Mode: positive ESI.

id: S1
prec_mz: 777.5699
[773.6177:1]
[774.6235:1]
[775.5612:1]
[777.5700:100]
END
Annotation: Ion formula C40H82NaO12+; adduct and structure open. This ion alone may not settle the call. Eluted at 360 s.

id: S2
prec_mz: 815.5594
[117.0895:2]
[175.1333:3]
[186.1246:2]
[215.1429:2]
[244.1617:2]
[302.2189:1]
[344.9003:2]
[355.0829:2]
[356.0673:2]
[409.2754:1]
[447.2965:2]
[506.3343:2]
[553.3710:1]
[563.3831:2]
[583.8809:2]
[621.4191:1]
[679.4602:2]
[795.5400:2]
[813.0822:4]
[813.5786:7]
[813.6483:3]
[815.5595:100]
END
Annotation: Ion formula probably C46H81NaO8P+. This ion alone may not settle the call. Eluted at 381 s.

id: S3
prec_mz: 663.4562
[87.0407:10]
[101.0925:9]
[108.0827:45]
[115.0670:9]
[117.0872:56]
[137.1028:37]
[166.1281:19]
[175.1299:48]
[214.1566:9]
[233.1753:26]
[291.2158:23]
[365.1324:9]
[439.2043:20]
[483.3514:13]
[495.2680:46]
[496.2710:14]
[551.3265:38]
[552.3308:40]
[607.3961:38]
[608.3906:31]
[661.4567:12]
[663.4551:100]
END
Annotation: Ion formula C42H64O4P+; adduct and structure open. A better scan would help confirm this. Eluted at 379 s.

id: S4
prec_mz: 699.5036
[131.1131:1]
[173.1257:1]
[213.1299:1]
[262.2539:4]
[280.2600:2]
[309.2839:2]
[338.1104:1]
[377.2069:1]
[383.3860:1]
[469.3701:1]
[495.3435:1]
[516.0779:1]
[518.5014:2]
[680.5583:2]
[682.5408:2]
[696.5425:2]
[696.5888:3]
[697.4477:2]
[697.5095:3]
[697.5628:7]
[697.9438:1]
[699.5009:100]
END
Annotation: Likely inorganic or metal-containing ion. A better scan would help confirm this. Estimated probability 0.70. Eluted at 374 s.

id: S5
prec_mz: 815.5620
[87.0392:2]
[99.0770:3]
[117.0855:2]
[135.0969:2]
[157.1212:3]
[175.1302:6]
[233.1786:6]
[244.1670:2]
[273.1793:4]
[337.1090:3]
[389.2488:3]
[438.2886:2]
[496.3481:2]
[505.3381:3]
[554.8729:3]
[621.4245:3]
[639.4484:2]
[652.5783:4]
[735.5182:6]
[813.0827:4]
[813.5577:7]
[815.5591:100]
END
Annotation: Ion formula probably C46H81NaO8P+. This ion alone may not settle the call. Estimated probability 0.62. Eluted at 380 s.
Peaks: 815.5591: C46H81NaO8P+ (precursor); 639.4484: C38H65NaO4P+; 273.1793: C16H26NaO2+; 175.1302: C9H19O3+; 157.1212: C9H17O2+

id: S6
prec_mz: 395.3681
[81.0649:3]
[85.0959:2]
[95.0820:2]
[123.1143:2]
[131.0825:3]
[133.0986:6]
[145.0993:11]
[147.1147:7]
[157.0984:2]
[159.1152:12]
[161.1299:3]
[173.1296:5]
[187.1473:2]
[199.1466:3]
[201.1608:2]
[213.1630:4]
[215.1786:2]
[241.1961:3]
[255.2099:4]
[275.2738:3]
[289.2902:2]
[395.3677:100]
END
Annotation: Ion formula probably C29H47+. Estimated probability 0.88. Eluted at 359 s.
Peaks: 395.3677: C29H47+ (precursor); 289.2902: C21H37+; 275.2738: C20H35+; 255.2099: C19H27+; 241.1961: C18H25+; 215.1786: C16H23+; 213.1630: C16H21+; 201.1608: C15H21+; 199.1466: C15H19+; 187.1473: C14H19+; 159.1152: C12H15+; 147.1147: C11H15+; 145.0993: C11H13+
Possible structures (probability): Ikshusterol, CCC(CCC(C)C1CCC2C3C(O)C=C4CC(O)CCC4(C)C3CCC12C)C(C)C as [M+H-2H2O]+ (0.19); Stigmast-4-ene-3,6-diol, CCC(CCC(C)C1CCC2C3CC(O)C4=CC(O)CCC4(C)C3CCC12C)C(C)C as [M+H-2H2O]+ (0.04); CCC(CCC(C)C1CCC2C3C=CC4=CC=CCC4(C)C3CCC12C)C(C)C as [M+H]+ (0.04); something else (0.73)

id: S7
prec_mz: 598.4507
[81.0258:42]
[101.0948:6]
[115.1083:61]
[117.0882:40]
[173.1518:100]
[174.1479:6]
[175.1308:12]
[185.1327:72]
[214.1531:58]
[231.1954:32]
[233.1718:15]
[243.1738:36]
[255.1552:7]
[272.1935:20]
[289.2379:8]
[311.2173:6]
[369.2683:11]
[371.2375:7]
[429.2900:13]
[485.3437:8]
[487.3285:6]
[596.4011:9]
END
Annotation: Likely formula C30H60O10 ([M+NH4]+, ion C30H64NO10+). Estimated probability 0.74. Eluted at 377 s.
Peaks: 485.3437: C27H49O7+; 311.2173: C18H31O4+; 289.2379: C16H33O4+; 255.1552: C14H23O4+; 243.1738: C17H23O+; 233.1718: C12H25O4+; 231.1954: C13H27O3+; 185.1327: C14H17+; 175.1308: C9H19O3+; 174.1479: C9H20NO2+; 173.1518: C10H21O2+; 101.0948: C6H13O+

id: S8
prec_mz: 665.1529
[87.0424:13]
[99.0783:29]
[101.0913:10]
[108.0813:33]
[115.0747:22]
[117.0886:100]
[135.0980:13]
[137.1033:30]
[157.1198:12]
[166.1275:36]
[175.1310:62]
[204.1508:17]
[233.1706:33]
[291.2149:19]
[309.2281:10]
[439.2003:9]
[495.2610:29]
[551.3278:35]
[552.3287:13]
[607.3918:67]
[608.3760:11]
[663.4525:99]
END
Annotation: Small ions: 108.0813 C7H10N+, 87.0424 C4H7O2+. Eluted at 379 s.

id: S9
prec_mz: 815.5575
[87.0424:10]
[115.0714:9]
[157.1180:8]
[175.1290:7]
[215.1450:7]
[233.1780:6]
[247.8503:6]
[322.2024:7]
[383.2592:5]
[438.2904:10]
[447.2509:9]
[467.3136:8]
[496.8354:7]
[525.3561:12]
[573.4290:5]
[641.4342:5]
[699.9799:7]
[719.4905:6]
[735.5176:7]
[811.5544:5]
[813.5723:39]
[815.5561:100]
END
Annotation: Ion formula C46H81NaO8P+; adduct and structure open. This ion alone may not settle the call. Eluted at 379 s.

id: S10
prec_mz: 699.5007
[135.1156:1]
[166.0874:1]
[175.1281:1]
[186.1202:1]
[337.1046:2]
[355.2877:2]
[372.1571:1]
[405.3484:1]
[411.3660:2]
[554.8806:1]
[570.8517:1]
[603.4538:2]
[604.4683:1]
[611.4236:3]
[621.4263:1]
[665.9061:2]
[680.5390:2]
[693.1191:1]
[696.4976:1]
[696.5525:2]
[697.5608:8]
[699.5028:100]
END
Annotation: Likely inorganic or metal-containing ion. A better scan would help confirm this. Estimated probability 0.71. Eluted at 375 s.

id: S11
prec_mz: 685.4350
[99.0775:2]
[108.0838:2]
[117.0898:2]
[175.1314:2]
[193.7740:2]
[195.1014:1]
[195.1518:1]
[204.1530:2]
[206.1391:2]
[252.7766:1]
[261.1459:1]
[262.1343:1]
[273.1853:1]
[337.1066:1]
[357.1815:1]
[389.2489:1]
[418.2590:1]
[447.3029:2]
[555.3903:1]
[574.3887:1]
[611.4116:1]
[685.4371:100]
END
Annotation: Ion formula C42H63NaO4P+; adduct and structure open. This ion alone may not settle the call. Eluted at 383 s.

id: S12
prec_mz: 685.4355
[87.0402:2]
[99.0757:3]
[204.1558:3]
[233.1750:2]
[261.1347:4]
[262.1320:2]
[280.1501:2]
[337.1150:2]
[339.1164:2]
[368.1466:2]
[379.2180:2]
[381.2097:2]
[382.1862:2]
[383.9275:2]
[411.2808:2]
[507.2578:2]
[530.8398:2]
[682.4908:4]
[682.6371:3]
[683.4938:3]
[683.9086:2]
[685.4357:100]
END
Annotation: Ion formula C42H63NaO4P+; adduct and structure open. This ion alone may not settle the call. Eluted at 381 s.

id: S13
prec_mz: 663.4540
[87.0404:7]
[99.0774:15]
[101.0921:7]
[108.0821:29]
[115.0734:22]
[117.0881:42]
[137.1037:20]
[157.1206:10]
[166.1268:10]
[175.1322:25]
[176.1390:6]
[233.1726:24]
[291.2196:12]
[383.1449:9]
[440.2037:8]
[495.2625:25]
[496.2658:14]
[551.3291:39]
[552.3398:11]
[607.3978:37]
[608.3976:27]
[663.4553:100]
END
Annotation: Ion formula C42H64O4P+; adduct and structure open. Eluted at 380 s.

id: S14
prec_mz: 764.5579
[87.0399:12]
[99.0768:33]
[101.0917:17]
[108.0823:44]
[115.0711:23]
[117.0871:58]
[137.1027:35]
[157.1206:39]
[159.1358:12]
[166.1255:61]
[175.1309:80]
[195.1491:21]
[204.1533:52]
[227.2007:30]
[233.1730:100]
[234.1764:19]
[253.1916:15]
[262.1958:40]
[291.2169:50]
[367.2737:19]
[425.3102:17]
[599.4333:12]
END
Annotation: Ion formula probably C42H79NNaO9+. This ion alone may not settle the call. Eluted at 373 s.

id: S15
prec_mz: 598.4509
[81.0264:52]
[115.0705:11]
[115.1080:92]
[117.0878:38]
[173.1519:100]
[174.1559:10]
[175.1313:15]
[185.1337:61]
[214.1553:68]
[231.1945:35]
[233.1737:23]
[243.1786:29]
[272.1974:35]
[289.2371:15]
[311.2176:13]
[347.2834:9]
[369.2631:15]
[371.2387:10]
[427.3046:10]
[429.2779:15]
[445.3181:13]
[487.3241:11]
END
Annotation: Ion formula probably C30H64NO10+. A better scan would help confirm this. Eluted at 376 s.

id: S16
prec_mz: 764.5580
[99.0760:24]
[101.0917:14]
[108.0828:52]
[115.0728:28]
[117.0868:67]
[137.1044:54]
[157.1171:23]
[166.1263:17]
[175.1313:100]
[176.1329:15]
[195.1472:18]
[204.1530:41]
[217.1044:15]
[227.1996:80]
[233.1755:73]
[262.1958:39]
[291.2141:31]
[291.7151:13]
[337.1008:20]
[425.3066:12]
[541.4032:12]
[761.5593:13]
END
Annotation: Ion formula probably C42H79NNaO9+. This ion alone may not settle the call. Some main peaks are unassigned, so the spectrum may be mixed. Eluted at 372 s.

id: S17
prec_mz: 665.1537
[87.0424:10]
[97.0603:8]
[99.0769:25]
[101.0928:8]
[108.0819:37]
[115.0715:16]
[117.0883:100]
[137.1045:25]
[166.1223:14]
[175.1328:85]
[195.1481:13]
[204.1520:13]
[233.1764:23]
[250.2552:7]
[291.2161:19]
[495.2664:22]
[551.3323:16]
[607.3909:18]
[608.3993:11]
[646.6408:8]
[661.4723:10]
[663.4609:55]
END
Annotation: Small ions: 108.0819 C7H10N+, 87.0424 C4H7O2+. Eluted at 378 s.

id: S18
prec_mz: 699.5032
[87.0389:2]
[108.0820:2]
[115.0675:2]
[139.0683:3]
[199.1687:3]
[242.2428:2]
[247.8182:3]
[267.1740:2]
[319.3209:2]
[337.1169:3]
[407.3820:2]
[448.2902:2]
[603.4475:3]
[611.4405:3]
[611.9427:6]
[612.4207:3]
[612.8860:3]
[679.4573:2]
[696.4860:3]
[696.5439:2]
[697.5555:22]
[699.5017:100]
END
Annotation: Likely inorganic or metal-containing ion. A better scan would help confirm this. Estimated probability 0.74. Eluted at 377 s.

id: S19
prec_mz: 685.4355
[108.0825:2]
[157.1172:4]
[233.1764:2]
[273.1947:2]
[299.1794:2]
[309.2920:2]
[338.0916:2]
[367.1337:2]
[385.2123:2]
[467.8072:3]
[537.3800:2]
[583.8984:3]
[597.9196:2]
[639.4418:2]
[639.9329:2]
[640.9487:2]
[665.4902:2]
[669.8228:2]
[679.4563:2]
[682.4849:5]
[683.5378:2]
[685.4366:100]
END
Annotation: Ion formula C42H63NaO4P+; adduct and structure open. This ion alone may not settle the call. Eluted at 382 s.

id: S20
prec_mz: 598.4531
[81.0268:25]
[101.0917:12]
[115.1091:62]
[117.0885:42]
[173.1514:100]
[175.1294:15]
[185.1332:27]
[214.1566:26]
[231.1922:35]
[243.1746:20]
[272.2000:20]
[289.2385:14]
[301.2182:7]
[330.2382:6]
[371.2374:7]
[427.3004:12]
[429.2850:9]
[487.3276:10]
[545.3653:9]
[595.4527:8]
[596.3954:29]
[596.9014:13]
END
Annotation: Ion formula probably C30H64NO10+. A better scan would help confirm this. Estimated probability 0.75. Eluted at 378 s.
Peaks: 272.2000: C18H26NO+; 243.1746: C17H23O+; 231.1922: C13H27O3+; 214.1566: C15H20N+; 185.1332: C14H17+; 173.1514: C10H21O2+

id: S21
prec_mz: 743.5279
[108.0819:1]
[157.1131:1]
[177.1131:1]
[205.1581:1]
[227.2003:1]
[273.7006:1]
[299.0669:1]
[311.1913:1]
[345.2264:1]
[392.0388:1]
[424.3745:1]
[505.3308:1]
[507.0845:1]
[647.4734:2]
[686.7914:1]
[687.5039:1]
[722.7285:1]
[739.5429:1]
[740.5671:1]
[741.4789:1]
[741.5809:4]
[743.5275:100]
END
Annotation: Small ions: 108.0819 C7H10N+. Eluted at 374 s.

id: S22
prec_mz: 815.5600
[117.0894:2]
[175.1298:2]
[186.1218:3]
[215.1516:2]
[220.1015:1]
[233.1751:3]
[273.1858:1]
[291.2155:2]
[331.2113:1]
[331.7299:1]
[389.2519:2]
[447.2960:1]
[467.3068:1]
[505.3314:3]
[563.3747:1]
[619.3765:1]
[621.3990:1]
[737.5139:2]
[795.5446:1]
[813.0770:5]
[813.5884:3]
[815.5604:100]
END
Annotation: Ion formula probably C46H81NaO8P+. This ion alone may not settle the call. Eluted at 383 s.

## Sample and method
Species: Homo sapiens
Acquired on: maXis
Clinical group: healthy
Material: skin
Study: DrugMetabolism
